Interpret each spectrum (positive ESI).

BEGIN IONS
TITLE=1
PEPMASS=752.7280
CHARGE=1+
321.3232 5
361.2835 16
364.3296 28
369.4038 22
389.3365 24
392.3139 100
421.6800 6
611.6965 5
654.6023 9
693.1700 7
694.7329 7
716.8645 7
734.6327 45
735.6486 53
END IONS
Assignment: Ion formula probably C51H94NO2+. Much of the strong signal is not assigned to this ion. It comes off at 4508 s.

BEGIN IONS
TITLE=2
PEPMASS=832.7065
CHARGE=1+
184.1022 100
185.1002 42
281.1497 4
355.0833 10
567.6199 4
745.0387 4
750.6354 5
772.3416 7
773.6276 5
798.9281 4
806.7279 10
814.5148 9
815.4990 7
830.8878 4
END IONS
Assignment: Ion formula probably C48H97NO7P+. What was isolated is the M+2 isotope of that ion. It comes off at 4512 s.

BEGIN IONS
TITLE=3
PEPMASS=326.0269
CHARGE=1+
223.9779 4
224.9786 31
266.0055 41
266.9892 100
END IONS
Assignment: Reads as inorganic or metal-containing ion. A better scan would help confirm this. It comes off at 4513 s.

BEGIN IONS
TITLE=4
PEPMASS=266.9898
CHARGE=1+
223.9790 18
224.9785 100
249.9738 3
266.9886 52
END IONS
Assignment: Reads as inorganic or metal-containing ion. It comes off at 4514 s.

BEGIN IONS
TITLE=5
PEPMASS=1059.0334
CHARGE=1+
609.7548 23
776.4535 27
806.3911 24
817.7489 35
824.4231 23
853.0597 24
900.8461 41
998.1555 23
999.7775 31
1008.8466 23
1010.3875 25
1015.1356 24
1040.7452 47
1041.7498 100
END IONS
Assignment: Ion formula probably C69H134NO5+. What was isolated is the M+2 isotope of that ion. It comes off at 4516 s.

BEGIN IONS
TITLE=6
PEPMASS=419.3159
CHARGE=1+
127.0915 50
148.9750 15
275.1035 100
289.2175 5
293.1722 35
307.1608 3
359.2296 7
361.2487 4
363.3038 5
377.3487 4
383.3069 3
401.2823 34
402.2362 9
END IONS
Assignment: Ion formula probably C26H43O4+. A better scan would help confirm this. Much of the strong signal is not assigned to this ion. It comes off at 4518 s.

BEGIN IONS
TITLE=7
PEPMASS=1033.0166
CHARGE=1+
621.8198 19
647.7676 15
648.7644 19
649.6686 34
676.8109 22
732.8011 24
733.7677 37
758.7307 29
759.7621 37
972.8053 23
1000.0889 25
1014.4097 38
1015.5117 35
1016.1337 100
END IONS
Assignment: Ion formula probably C67H132NO5+. What was isolated is the M+2 isotope of that ion. It comes off at 4519 s.

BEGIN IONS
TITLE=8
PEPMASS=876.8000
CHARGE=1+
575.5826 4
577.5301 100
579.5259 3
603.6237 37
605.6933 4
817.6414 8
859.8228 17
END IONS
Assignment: Ion formula probably C55H106NO6+. A better scan would help confirm this. It comes off at 4525 s.

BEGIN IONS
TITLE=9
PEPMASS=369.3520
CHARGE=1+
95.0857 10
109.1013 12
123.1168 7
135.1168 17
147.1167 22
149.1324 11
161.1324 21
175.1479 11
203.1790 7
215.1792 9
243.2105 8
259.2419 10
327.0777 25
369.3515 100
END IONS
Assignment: Composition C27H45+; not identified further. Class: Steroids and steroid derivatives. It comes off at 4526 s.
Ranked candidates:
- Cholesterol, CC(C)CCCC(C)C1CCC2C3CC=C4CC(O)CCC4(C)C3CCC12C as [M+H-H2O]+ 0.30
- 5-beta-cholestan-3-beta,6-beta-diol, CC(C)CCCC(C)C1CCC2C3CC(O)C4CC(O)CCC4(C)C3CCC12C as [M+H-2H2O]+ 0.09
- CC(C)CCCC(C)C1CCC2C3CCC4CC(O)CC(O)C4(C)C3CCC12C as [M+H-2H2O]+ 0.04
- 5beta-cholestane-3alpha,7alpha-diol, CC(C)CCCC(C)C1CCC2C3C(O)CC4CC(O)CCC4(C)C3CCC12C as [M+H-2H2O]+ 0.03
- other 0.54
Peaks:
- 95.0857 C7H11+
- 109.1013 C8H13+
- 123.1168 C9H15+
- 135.1168 C10H15+
- 147.1167 C11H15+
- 149.1324 C11H17+
- 161.1324 C12H17+
- 175.1479 C13H19+
- 203.1790 C15H23+
- 215.1792 C16H23+
- 243.2105 C18H27+
- 259.2419 C19H31+
- 369.3515 precursor

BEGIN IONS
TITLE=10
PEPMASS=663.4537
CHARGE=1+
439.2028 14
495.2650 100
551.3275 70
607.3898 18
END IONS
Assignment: Likely Tris(2,4-di-tert-butylphenyl)phosphate, CC(C)(C)c1ccc(OP(=O)(Oc2ccc(C(C)(C)C)cc2C(C)(C)C)Oc2ccc(C(C)(C)C)cc2C(C)(C)C)c(C(C)(C)C)c1 (C42H63O4P, [M+H]+). Class: Organic phosphoric acids and derivatives. It comes off at 4527 s.
Ranked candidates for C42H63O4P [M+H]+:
- Tris(2,4-di-tert-butylphenyl)phosphate, CC(C)(C)c1ccc(OP(=O)(Oc2ccc(C(C)(C)C)cc2C(C)(C)C)Oc2ccc(C(C)(C)C)cc2C(C)(C)C)c(C(C)(C)C)c1 0.80
- tris(3,5-ditert-butylphenyl) phosphate, CC(C)(C)c1cc(OP(=O)(Oc2cc(C(C)(C)C)cc(C(C)(C)C)c2)Oc2cc(C(C)(C)C)cc(C(C)(C)C)c2)cc(C(C)(C)C)c1 0.04
- other 0.16
Peaks:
- 439.2028 C26H32O4P+
- 495.2650 C30H40O4P+
- 551.3275 C34H48O4P+
- 607.3898 C38H56O4P+

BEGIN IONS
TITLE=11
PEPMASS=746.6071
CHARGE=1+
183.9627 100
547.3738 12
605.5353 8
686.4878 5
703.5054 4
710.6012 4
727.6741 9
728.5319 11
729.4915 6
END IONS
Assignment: Ion formula probably C42H85NO7P+. A better scan would help confirm this. It comes off at 4529 s.

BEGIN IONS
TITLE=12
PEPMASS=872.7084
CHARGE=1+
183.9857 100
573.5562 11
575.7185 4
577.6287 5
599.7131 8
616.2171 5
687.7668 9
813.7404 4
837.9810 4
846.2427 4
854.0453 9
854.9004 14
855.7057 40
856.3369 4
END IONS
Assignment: Ion formula probably C50H99NO8P+. A better scan would help confirm this. It comes off at 4533 s.

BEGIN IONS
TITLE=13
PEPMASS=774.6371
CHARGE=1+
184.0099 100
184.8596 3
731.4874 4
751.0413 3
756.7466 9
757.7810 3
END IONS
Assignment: Ion formula probably C44H89NO7P+. A better scan would help confirm this. It comes off at 4539 s.

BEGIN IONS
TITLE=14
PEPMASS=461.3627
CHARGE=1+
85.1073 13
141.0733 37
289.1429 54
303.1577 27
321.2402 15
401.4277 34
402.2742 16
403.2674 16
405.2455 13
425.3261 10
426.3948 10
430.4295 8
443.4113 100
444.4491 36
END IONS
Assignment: Ion formula probably C29H49O4+. A better scan would help confirm this. Much of the strong signal is not assigned to this ion. It comes off at 4541 s.

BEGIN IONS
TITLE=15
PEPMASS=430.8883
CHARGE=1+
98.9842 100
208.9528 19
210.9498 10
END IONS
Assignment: Reads as inorganic or metal-containing ion. It comes off at 4547 s.

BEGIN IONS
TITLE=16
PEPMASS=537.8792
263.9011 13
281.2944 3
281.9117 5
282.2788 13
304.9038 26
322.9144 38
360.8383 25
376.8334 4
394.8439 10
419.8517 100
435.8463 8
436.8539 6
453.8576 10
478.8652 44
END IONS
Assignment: Reads as inorganic or metal-containing ion. It comes off at 4548 s.

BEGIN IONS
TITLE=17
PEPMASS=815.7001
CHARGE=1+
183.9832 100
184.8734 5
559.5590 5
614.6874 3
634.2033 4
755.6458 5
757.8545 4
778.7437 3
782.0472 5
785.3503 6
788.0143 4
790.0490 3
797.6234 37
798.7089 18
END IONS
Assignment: Ion formula probably C47H96N2O6P+. It comes off at 4556 s.

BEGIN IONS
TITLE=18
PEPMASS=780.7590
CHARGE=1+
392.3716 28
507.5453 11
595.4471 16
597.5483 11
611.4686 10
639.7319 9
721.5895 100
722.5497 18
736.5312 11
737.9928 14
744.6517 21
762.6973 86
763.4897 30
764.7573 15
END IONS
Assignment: Ion formula probably C53H98NO2+. It comes off at 4562 s.

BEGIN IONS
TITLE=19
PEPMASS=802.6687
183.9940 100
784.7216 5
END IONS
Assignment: Ion formula probably C46H93NO7P+. It comes off at 4565 s.

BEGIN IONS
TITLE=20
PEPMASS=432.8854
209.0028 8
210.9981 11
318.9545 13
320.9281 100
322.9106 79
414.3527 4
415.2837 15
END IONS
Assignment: Reads as inorganic or metal-containing ion. A better scan would help confirm this. It comes off at 4571 s.

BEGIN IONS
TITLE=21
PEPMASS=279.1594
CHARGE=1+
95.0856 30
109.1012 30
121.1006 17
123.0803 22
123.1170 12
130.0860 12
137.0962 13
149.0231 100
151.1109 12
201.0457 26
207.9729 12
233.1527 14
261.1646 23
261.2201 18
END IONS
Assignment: C16H23O4+; most likely C16H22O4 as [M+H]+. No structure assigned. Class: Benzene and substituted derivatives. It comes off at 4571 s.
Ranked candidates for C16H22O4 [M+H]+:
- Dibutyl phthalate, CCCCOC(=O)c1ccccc1C(=O)OCCCC 0.30
- Diisobutyl phthalate, CC(C)COC(=O)c1ccccc1C(=O)OCC(C)C 0.07
- other 0.63
Peaks:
- 95.0856 C7H11+
- 109.1012 C8H13+
- 121.1006 C9H13+
- 123.0803 C8H11O+
- 123.1170 C9H15+
- 137.0962 C9H13O+
- 149.0231 C8H5O3+
- 151.1109 C10H15O+
- 233.1527 C15H21O2+

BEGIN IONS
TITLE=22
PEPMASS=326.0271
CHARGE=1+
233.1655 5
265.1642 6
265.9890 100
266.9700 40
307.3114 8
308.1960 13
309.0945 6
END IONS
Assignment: Reads as inorganic or metal-containing ion. A better scan would help confirm this. It comes off at 4577 s.

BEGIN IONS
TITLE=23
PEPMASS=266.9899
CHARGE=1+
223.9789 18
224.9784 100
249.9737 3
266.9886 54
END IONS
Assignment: Reads as inorganic or metal-containing ion. It comes off at 4577 s.

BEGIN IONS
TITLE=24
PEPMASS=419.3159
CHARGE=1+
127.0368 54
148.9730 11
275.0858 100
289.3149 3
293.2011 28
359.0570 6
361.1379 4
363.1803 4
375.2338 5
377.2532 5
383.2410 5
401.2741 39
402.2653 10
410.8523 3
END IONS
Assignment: Ion formula probably C26H43O4+. A better scan would help confirm this. Much of the strong signal is not assigned to this ion. It comes off at 4580 s.

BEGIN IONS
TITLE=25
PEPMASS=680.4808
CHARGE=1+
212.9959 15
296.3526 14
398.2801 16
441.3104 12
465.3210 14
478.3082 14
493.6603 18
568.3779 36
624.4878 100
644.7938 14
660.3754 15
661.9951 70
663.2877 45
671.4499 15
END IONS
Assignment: Ion formula probably C42H67NO4P+. Another ion of the same compound would help confirm this. It comes off at 4582 s.

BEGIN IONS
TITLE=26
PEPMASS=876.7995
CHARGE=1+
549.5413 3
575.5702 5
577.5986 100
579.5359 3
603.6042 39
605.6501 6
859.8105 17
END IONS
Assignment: Composition C55H106NO6+; not identified further. A better scan would help confirm this. It comes off at 4587 s.

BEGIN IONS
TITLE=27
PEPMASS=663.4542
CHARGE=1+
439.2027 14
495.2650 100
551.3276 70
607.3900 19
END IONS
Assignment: Likely Tris(2,4-di-tert-butylphenyl)phosphate, CC(C)(C)c1ccc(OP(=O)(Oc2ccc(C(C)(C)C)cc2C(C)(C)C)Oc2ccc(C(C)(C)C)cc2C(C)(C)C)c(C(C)(C)C)c1 (C42H63O4P, [M+H]+). Class: Organic phosphoric acids and derivatives. It comes off at 4589 s.
Ranked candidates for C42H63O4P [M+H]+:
- Tris(2,4-di-tert-butylphenyl)phosphate, CC(C)(C)c1ccc(OP(=O)(Oc2ccc(C(C)(C)C)cc2C(C)(C)C)Oc2ccc(C(C)(C)C)cc2C(C)(C)C)c(C(C)(C)C)c1 0.80
- tris(3,5-ditert-butylphenyl) phosphate, CC(C)(C)c1cc(OP(=O)(Oc2cc(C(C)(C)C)cc(C(C)(C)C)c2)Oc2cc(C(C)(C)C)cc(C(C)(C)C)c2)cc(C(C)(C)C)c1 0.04
- other 0.16
Peaks:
- 439.2027 C26H32O4P+
- 495.2650 C30H40O4P+
- 551.3276 C34H48O4P+
- 607.3900 C38H56O4P+

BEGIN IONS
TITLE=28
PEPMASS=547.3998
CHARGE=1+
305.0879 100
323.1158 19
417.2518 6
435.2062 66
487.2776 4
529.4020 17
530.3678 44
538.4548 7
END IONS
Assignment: Composition C33H55O6+; not identified further. A better scan would help confirm this. Much of the strong signal is not assigned to this ion. It comes off at 4597 s.

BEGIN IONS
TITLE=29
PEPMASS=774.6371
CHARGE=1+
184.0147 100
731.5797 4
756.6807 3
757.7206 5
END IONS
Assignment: A weak lead: PC O-36:1, C44H88NO7P, [M+H]+. It comes off at 4600 s.
Peaks:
- 184.0147 C7H7NO3P+

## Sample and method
Organism or sample type: Homo sapiens
MS platform: LTQ Orbitrap Velos
Study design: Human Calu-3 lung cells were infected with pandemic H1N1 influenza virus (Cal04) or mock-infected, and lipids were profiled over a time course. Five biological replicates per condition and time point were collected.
Preparation in this study: MPLEx chloroform/methanol extraction of cell monolayers; lipid (organic) phase analysed by LC-MS/MS on an LTQ Orbitrap Velos, positive mode, C18 (HSST3) column.
Extract: MPLEx chloroform/methanol, organic phase (lipids)
Method: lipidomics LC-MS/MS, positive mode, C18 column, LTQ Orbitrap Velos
Strain: Calu-3
Treatment: pandemic H1N1 influenza virus (Cal04)
Time: 12 h
Material: cultured lung cells, lipid extract
Title: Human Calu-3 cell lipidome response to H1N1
